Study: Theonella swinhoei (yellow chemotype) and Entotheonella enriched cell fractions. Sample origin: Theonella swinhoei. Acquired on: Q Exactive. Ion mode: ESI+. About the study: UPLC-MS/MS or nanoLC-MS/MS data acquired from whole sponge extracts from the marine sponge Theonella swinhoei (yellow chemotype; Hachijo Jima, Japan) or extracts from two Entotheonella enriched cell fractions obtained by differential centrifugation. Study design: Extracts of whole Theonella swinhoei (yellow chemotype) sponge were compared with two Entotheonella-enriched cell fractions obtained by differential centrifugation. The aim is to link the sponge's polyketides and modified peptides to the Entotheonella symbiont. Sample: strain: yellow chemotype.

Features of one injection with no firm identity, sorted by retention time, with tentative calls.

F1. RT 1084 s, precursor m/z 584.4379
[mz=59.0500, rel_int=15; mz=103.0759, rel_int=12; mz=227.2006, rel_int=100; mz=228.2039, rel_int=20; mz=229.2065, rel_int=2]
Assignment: Tentatively CCCCCCCCCCCC(=O)OCCOCCOCCOCCOCCOCCOCCOCCOC or a related isomer (C29H58O10, [M+NH4]+). Class: Fatty Acyls. Confidence 0.54.
Possible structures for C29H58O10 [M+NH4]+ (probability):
CCCCCCCCCCCC(=O)OCCOCCOCCOCCOCCOCCOCCOCCOC (54%)
something else (46%)
Annotated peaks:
227.2006 C14H27O2+
103.0759 C5H11O2+
59.0500 C3H7O+

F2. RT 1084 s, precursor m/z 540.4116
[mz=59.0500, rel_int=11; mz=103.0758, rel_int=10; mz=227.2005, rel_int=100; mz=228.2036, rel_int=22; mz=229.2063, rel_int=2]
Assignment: Tentatively CCCCCCCCCCCC(=O)OCCOCCOCCOCCOCCOCCOCCOC or a related isomer (C27H54O9, [M+NH4]+). Class: Fatty Acyls. Confidence 0.50.
Possible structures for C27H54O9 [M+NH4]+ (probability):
CCCCCCCCCCCC(=O)OCCOCCOCCOCCOCCOCCOCCOC (50%)
something else (50%)
Annotated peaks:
227.2005 C14H27O2+
103.0758 C5H11O2+
59.0500 C3H7O+

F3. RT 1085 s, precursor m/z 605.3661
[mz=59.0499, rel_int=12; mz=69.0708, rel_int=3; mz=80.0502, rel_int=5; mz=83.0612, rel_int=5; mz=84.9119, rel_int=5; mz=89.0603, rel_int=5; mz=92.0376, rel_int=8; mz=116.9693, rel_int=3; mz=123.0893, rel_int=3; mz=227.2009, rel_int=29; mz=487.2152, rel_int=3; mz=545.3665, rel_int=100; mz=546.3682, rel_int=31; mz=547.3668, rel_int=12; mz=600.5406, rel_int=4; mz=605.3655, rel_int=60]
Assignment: Best ion formula, uncertain: C29H58KO10+. Another ion of the same compound would help confirm this.

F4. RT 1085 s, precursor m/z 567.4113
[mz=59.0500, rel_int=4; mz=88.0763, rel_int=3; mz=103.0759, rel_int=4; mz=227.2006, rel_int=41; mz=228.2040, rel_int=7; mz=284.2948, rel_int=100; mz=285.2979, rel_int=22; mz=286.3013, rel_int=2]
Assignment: Composition C29H59O10+; not identified further. Some main peaks are unassigned, so the spectrum may be mixed.

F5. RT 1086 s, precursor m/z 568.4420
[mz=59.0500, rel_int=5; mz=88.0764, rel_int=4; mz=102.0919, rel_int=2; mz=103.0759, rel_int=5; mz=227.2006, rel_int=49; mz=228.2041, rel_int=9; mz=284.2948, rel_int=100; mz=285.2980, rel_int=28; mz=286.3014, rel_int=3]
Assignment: Composition C29H62NO9+; not identified further. This scan alone may not settle the call. Confidence 0.95.
Annotated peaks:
284.2948 C18H38NO+
227.2006 C14H27O2+
103.0759 C5H11O2+
59.0500 C3H7O+

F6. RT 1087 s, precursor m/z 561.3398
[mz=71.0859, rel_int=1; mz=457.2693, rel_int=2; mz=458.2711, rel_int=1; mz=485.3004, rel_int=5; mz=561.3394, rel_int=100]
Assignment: Best ion formula, uncertain: C27H54KO9+. Another ion of the same compound would help confirm this.

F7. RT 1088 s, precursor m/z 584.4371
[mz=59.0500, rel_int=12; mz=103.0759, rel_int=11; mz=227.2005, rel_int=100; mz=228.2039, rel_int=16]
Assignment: Tentatively CCCCCCCCCCCC(=O)OCCOCCOCCOCCOCCOCCOCCOCCOC or a related isomer (C29H58O10, [M+NH4]+). Class: Fatty Acyls. Confidence 0.54.
Possible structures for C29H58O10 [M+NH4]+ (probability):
CCCCCCCCCCCC(=O)OCCOCCOCCOCCOCCOCCOCCOCCOC (54%)
something else (46%)
Annotated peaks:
227.2005 C14H27O2+
103.0759 C5H11O2+
59.0500 C3H7O+

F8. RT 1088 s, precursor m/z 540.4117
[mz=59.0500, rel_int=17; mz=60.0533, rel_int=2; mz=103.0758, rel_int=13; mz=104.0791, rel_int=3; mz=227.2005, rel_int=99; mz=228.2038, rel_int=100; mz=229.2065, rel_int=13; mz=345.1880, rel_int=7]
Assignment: Ion C27H58NO9+, likely [M+NH4]+ of C27H54O9; structure open. Class: Fatty Acyls. Confidence 0.91.
Possible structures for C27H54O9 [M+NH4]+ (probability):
CCCCCCCCCCCC(=O)OCCOCCOCCOCCOCCOCCOCCOC (62%)
something else (38%)
Annotated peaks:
227.2005 C14H27O2+
103.0758 C5H11O2+
59.0500 C3H7O+

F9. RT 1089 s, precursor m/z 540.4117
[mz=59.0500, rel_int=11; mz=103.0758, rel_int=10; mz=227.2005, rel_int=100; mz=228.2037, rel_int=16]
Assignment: Tentatively CCCCCCCCCCCC(=O)OCCOCCOCCOCCOCCOCCOCCOC or a related isomer (C27H54O9, [M+NH4]+). Class: Fatty Acyls. Confidence 0.50.
Possible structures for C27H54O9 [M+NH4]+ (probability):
CCCCCCCCCCCC(=O)OCCOCCOCCOCCOCCOCCOCCOC (50%)
something else (50%)
Annotated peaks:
227.2005 C14H27O2+
103.0758 C5H11O2+
59.0500 C3H7O+

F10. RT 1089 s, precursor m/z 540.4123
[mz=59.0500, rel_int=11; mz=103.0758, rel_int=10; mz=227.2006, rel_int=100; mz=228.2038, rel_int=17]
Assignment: Tentatively CCCCCCCCCCCC(=O)OCCOCCOCCOCCOCCOCCOCCOC or a related isomer (C27H54O9, [M+NH4]+). Class: Fatty Acyls. Confidence 0.50.
Possible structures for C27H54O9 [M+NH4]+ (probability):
CCCCCCCCCCCC(=O)OCCOCCOCCOCCOCCOCCOCCOC (50%)
something else (50%)
Annotated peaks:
227.2006 C14H27O2+
103.0758 C5H11O2+
59.0500 C3H7O+

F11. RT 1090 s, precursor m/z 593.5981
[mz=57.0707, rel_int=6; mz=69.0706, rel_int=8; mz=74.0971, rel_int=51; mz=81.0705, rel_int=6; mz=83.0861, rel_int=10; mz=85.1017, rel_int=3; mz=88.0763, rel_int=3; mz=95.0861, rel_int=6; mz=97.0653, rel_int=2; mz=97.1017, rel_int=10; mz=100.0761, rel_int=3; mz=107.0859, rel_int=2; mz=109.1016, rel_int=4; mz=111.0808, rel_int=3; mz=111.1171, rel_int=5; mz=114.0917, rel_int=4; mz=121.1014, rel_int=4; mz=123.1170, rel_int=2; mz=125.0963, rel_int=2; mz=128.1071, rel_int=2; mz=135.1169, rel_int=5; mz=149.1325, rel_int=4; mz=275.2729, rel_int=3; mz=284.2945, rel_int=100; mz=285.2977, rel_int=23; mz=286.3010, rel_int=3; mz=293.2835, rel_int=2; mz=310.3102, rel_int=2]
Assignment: Tentative formulas, best first: C38H77N2O2+ (89% of fragment height). The first would be C38H76N2O2 as [M+H]+. If C38H77N2O2+: peaks explained: 284.2945 C18H38NO+, 135.1169 C10H15+, 114.0917 C6H12NO+, 111.1171 C8H15+, 109.1016 C8H13+, 97.1017 C7H13+, 95.0861 C7H11+, 83.0861 C6H11+, 81.0705 C6H9+, 74.0971 C4H12N+, 69.0706 C5H9+, 57.0707 C4H9+. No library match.

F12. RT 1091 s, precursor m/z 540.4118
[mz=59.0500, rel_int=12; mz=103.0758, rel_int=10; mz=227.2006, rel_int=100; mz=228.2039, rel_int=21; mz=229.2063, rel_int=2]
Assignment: Tentatively CCCCCCCCCCCC(=O)OCCOCCOCCOCCOCCOCCOCCOC or a related isomer (C27H54O9, [M+NH4]+). Class: Fatty Acyls. Confidence 0.50.
Possible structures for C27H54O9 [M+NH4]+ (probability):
CCCCCCCCCCCC(=O)OCCOCCOCCOCCOCCOCCOCCOC (50%)
something else (50%)
Annotated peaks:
227.2006 C14H27O2+
103.0758 C5H11O2+
59.0500 C3H7O+

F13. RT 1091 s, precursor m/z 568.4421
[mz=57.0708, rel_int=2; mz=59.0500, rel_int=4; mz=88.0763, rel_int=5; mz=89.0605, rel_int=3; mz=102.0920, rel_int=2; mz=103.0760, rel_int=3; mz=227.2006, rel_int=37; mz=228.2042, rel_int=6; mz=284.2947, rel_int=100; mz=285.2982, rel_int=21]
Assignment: Composition C29H62NO9+; not identified further. This scan alone may not settle the call. Confidence 0.93.
Annotated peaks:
284.2947 C18H38NO+
227.2006 C14H27O2+
59.0500 C3H7O+

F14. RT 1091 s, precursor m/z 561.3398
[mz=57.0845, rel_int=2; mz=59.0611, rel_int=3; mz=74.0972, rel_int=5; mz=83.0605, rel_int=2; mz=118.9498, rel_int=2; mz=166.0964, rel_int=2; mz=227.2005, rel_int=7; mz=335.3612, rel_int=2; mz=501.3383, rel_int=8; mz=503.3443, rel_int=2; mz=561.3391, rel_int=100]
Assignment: Best ion formula, uncertain: C27H54KO9+. Another ion of the same compound would help confirm this.

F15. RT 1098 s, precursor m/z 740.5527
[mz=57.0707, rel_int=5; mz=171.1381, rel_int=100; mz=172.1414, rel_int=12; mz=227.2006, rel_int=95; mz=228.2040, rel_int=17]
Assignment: Likely CCCCCCCCCCCC(=O)OCCOCCOCCOCCOCCOCCOCCOCCOCCOC(=O)CCCCCCC or a close isomer (C38H74O12, [M+NH4]+). Class: Glycerolipids. Confidence 0.72.
Possible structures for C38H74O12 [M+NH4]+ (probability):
CCCCCCCCCCCC(=O)OCCOCCOCCOCCOCCOCCOCCOCCOCCOC(=O)CCCCCCC (72%)
CCCCCCCCCCCC(=O)OCCOCCOCCOCCOCCOCCOCCOCCOCCOC(=O)C(CC)CCCC (6%)
something else (22%)
Annotated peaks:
227.2006 C14H27O2+
171.1381 C10H19O2+
57.0707 C4H9+

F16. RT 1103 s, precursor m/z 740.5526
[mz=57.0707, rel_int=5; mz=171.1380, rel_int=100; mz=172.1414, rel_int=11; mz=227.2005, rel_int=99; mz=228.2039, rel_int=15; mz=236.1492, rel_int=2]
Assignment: Likely CCCCCCCCCCCC(=O)OCCOCCOCCOCCOCCOCCOCCOCCOCCOC(=O)CCCCCCC or a close isomer (C38H74O12, [M+NH4]+). Class: Glycerolipids. Confidence 0.72.
Possible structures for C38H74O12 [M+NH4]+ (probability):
CCCCCCCCCCCC(=O)OCCOCCOCCOCCOCCOCCOCCOCCOCCOC(=O)CCCCCCC (72%)
CCCCCCCCCCCC(=O)OCCOCCOCCOCCOCCOCCOCCOCCOCCOC(=O)C(CC)CCCC (6%)
something else (22%)
Annotated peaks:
227.2005 C14H27O2+
171.1380 C10H19O2+
57.0707 C4H9+

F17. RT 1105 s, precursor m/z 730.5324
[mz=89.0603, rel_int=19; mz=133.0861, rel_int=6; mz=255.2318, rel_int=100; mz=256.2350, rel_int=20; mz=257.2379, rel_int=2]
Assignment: Likely CCCCCCCCCCCCCC(=O)OCCOCCOCCOCCOCCOCCOCCOCCOCCOCCOCCO or a close isomer (C36H72O13, [M+NH4]+). Class: Fatty Acyls. Confidence 0.74.
Possible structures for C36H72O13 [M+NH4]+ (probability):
CCCCCCCCCCCCCC(=O)OCCOCCOCCOCCOCCOCCOCCOCCOCCOCCOCCO (74%)
something else (26%)
Annotated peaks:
255.2318 C16H31O2+
89.0603 C4H9O2+

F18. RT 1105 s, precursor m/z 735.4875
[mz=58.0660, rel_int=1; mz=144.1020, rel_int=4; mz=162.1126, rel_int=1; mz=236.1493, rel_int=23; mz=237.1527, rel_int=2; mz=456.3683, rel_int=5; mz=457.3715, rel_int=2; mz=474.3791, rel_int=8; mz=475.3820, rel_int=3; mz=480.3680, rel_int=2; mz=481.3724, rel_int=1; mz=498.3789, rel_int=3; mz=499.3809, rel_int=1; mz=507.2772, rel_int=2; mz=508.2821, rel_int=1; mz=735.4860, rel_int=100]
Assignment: Composition C36H72NaO13+; not identified further. Another ion of the same compound would help confirm this.

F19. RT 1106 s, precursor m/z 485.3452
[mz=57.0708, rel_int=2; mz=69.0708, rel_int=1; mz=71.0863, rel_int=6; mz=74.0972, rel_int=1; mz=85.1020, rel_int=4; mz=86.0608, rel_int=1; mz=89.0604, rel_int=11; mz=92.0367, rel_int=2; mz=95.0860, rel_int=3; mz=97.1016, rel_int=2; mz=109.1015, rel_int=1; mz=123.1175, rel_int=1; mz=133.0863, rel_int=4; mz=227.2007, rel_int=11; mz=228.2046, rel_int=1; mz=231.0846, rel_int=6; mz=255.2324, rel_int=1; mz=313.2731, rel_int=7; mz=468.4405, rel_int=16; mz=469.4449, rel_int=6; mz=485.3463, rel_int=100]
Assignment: Ion C25H50NaO7+, likely [M+Na]+ of C25H50O7; structure open. Another ion of the same compound would help confirm this. Confidence 0.89.
Annotated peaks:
485.3463 precursor
255.2324 C16H31O2+
231.0846 C8H16NaO6+
227.2007 C14H27O2+
123.1175 C9H15+
109.1015 C8H13+
97.1016 C7H13+
95.0860 C7H11+
85.1020 C6H13+
71.0863 C5H11+
69.0708 C5H9+
57.0708 C4H9+
